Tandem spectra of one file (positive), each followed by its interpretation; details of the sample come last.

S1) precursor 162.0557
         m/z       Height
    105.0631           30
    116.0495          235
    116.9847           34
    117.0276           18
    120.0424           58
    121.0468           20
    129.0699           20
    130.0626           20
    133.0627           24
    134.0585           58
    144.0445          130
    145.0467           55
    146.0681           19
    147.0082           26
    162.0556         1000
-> Precursor loses H2O to 144.0445, CH2O2 to 116.0495. C9H8NO2+; most likely C9H7NO2 as [M+H]+. No structure assigned. This scan alone may not settle the call. Observed at 74 s.
Candidates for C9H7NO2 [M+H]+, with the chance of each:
2,8-Quinolinediol, O=c1ccc2cccc(O)c2[nH]1: 23%
3-hydroxy-1H-quinolin-2-one, O=c1[nH]c2ccccc2cc1O: 7%
2,4-Quinolinediol, Oc1cc(O)c2ccccc2n1: 4%
none of these: 66%

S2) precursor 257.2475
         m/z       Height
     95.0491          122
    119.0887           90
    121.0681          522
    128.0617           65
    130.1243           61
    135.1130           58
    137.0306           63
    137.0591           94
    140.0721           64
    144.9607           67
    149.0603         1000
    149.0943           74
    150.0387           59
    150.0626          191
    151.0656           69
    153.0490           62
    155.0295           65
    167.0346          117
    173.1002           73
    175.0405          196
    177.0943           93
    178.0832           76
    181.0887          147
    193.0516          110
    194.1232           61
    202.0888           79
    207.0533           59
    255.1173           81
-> No confident match or formula. Observed at 100 s.

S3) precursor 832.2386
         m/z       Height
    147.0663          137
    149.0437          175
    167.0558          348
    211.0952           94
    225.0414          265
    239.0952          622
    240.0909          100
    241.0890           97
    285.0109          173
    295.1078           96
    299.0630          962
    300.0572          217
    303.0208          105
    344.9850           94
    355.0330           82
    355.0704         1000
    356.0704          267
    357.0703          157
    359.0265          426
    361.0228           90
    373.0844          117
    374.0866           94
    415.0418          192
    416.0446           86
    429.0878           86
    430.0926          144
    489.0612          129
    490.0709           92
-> Reads as siloxane background ion. Observed at 118 s.

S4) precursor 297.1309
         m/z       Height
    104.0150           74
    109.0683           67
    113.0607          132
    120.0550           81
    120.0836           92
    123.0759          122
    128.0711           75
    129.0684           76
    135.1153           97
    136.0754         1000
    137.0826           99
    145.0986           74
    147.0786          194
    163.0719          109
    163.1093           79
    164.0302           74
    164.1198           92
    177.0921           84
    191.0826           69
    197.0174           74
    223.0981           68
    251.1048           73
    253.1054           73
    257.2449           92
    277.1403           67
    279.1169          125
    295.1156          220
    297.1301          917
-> Ion formula probably C13H22NaO6+. This scan alone may not settle the call. Observed at 127 s.

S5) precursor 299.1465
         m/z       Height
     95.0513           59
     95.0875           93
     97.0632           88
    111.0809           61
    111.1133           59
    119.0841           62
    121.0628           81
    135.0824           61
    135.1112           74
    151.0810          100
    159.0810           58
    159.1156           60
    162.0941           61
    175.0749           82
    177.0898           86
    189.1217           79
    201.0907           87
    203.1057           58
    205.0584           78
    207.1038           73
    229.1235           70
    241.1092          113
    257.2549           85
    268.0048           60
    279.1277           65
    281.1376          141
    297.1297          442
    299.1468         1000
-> Precursor loses C6H12O6 to 119.0841. Ion formula probably C13H24NaO6+. This scan alone may not settle the call. Observed at 134 s.

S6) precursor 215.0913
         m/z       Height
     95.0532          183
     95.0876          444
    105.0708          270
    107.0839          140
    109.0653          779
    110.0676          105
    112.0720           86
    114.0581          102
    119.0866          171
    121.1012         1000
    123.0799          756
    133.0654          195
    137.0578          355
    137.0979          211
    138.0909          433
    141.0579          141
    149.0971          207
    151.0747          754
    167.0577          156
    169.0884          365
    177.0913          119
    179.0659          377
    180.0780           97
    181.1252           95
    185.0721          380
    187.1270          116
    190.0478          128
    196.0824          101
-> Precursor loses CH2O2 + H2O to 151.0747. Ion formula probably C10H15O5+. Observed at 149 s.

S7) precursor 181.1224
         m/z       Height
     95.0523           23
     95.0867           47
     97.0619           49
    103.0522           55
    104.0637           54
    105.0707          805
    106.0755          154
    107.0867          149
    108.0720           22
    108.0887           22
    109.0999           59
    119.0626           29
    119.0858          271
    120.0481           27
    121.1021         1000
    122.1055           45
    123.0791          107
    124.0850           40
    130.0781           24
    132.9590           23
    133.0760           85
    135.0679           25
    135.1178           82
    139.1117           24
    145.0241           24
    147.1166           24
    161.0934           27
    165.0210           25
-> Precursor loses C2H4O2 to 121.1021. Ion formula C11H17O2+; adduct and structure open. This ion alone may not settle the call. Observed at 155 s.

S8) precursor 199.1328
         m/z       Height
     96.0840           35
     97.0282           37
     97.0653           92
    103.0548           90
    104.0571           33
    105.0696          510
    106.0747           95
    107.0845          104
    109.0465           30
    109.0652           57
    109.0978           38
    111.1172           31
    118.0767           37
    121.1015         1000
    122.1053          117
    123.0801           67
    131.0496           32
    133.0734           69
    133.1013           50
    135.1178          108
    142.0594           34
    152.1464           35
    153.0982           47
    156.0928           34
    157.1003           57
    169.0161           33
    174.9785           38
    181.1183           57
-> Precursor loses CH2O2 + H2O to 135.1178. C11H19O3+; most likely C11H18O3 as [M+H]+. No structure assigned. Observed at 155 s.
Candidates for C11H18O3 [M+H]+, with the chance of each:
CC1(C)CC(O)CC2(C)OC(=O)CC12: 23%
none of these: 77%

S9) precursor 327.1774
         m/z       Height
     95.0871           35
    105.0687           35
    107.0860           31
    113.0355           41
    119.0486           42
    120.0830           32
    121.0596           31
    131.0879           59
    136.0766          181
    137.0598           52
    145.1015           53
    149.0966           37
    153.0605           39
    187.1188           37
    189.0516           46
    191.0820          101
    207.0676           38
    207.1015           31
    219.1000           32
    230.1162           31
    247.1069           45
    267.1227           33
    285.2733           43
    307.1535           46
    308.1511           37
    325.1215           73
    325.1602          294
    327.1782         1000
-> Small ions: 149.0966 C10H13O+, 145.1015 C11H13+, 107.0860 C8H11+. Observed at 155 s.

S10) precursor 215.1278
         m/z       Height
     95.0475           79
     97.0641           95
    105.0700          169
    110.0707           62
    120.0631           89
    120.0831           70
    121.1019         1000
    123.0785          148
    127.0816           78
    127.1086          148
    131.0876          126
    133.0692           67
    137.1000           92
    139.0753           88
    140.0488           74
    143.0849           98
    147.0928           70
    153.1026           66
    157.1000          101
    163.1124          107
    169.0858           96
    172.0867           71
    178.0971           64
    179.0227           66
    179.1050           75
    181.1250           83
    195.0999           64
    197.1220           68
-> Ion formula probably C11H19O4+. Observed at 156 s.

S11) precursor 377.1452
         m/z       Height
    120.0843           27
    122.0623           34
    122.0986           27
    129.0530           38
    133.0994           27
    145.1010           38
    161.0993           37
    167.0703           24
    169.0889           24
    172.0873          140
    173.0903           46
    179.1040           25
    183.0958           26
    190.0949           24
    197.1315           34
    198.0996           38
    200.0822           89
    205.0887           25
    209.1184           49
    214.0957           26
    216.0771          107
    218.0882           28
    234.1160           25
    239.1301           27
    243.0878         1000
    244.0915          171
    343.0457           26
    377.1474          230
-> Likely Riboflavin, Cc1cc2nc3c(=O)[nH]c(=O)nc-3n(CC(O)C(O)C(O)CO)c2cc1C (C17H20N4O6, [M+H]+). Likely class: Pteridines and derivatives. Observed at 162 s.
Candidates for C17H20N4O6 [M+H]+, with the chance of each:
Riboflavin, Cc1cc2nc3c(=O)[nH]c(=O)nc-3n(CC(O)C(O)C(O)CO)c2cc1C: 89%
none of these: 11%

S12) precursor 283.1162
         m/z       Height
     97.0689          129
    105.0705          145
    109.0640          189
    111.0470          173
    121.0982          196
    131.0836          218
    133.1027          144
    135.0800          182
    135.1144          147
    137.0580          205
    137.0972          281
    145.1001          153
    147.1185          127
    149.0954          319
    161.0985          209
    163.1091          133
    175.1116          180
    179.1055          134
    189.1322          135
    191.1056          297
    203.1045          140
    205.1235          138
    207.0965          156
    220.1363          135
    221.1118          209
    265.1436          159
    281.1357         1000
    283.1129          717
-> Precursor loses C6H10O4 to 137.0580. Small ions: 105.0705 C8H9+. Observed at 163 s.

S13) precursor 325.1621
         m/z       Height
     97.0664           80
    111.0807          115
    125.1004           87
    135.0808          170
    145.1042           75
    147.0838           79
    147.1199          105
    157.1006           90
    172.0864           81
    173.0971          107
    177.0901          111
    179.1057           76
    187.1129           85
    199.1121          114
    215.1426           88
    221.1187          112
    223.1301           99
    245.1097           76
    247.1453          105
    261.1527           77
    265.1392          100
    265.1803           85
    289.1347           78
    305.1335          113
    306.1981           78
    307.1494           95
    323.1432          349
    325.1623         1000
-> Ion formula probably C15H26NaO6+. This scan alone may not settle the call. Observed at 164 s.

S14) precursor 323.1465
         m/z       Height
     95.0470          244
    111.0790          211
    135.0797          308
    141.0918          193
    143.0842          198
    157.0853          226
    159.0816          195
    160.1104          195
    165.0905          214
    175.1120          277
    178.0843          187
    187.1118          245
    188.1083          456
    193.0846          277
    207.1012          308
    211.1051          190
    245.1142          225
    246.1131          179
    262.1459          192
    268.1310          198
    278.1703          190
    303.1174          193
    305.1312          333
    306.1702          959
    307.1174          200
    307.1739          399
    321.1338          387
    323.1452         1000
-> Precursor loses C6H12O6 to 143.0842. Ion formula probably C15H24NaO6+. This scan alone may not settle the call. Observed at 169 s.

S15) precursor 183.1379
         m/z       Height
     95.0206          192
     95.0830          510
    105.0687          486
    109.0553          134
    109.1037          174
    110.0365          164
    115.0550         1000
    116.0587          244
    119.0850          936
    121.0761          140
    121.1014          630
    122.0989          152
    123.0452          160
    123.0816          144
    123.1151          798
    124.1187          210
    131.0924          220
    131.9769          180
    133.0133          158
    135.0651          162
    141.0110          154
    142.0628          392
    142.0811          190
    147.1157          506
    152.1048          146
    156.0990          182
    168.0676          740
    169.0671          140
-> Ion formula C11H19O2+; adduct and structure open. Observed at 170 s.

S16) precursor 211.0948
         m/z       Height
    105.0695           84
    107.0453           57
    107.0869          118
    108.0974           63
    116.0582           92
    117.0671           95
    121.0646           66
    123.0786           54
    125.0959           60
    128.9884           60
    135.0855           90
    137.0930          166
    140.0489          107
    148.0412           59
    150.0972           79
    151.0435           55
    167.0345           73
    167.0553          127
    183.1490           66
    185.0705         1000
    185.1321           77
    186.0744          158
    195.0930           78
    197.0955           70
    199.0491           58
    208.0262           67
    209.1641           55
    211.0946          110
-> Small ions: 125.0959 C8H13O+, 121.0646 C8H9O+, 105.0695 C8H9+. Observed at 172 s.

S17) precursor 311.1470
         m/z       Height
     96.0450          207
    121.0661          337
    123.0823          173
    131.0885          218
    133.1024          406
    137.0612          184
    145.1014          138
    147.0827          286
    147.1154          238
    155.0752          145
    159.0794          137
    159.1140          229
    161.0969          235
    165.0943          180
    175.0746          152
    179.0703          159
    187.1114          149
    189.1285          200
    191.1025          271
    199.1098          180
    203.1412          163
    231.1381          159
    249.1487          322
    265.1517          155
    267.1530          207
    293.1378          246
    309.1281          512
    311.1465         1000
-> Ion formula probably C14H24NaO6+. This scan alone may not settle the call. Observed at 175 s.

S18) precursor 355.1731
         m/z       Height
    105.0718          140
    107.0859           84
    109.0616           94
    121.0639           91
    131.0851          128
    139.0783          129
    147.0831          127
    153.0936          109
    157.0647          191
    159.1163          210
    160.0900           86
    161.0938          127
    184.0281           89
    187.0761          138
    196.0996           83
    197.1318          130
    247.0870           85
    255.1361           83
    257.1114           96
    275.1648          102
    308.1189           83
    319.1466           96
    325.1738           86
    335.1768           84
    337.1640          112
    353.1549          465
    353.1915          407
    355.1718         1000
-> Precursor loses H2O to 337.1640. Ion formula probably C16H28NaO7+. This scan alone may not settle the call. Observed at 176 s.

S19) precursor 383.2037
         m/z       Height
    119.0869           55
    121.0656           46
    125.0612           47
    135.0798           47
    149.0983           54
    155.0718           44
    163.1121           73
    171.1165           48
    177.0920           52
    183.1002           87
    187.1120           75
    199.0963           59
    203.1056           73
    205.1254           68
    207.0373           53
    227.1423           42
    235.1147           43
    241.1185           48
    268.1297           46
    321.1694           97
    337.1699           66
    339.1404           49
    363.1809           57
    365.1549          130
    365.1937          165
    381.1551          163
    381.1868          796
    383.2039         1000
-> Precursor loses H2O to 365.1937. Small ions: 171.1165 C13H15+, 163.1121 C11H15O+. Observed at 179 s.

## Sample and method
Organism: Atta texana
MS platform: maXis
Sample: extract: dichloromethane-methanol (2:1); method: C18 reversed phase LC, maXis Q-TOF, ESI positive; material: fungus garden; setting: fungus garden layer B
Dataset: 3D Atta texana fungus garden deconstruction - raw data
